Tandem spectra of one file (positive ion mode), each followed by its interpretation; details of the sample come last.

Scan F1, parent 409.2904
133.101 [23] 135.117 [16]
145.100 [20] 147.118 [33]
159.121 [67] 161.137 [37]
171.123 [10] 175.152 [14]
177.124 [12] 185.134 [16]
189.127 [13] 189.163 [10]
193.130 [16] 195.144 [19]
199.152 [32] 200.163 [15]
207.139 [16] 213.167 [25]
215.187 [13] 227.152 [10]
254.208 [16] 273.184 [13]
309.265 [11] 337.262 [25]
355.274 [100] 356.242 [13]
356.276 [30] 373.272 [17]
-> Small ions: 171.123 C7H15N4O+, 145.100 C11H13+, 135.117 C10H15+, 133.101 C10H13+. No confident formula. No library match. Eluted at 419 s.

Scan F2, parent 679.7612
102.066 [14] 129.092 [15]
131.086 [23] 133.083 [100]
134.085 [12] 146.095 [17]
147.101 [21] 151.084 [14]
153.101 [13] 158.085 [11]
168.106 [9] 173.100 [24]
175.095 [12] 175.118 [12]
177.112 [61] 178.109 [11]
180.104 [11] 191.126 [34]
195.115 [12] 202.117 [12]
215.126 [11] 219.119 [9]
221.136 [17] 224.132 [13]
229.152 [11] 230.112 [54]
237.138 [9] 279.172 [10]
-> Small ions: 147.101 C7H15O3+, 102.066 C3H8N3O+. No confident formula. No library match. Eluted at 420 s.

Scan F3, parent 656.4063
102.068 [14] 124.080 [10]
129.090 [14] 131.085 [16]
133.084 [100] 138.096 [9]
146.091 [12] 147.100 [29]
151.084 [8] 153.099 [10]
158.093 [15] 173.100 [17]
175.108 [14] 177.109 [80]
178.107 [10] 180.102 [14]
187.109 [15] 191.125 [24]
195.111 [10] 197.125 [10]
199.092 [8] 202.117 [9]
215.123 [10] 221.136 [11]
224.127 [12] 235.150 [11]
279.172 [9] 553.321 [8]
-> Small ions: 131.085 C10H11+. No confident formula. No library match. Eluted at 420 s.

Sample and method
Sample origin: Staphylococcus aureus
Acquired on: maXis
Extract: methanol-water (4:1)
Strain: JE2
Medium: BHI with XAD16
Method: C18 reversed phase, maXis Q-TOF, ESI positive
Treatment: monoculture
Material: culture XAD16 extract
Setting: anaerobic
Study: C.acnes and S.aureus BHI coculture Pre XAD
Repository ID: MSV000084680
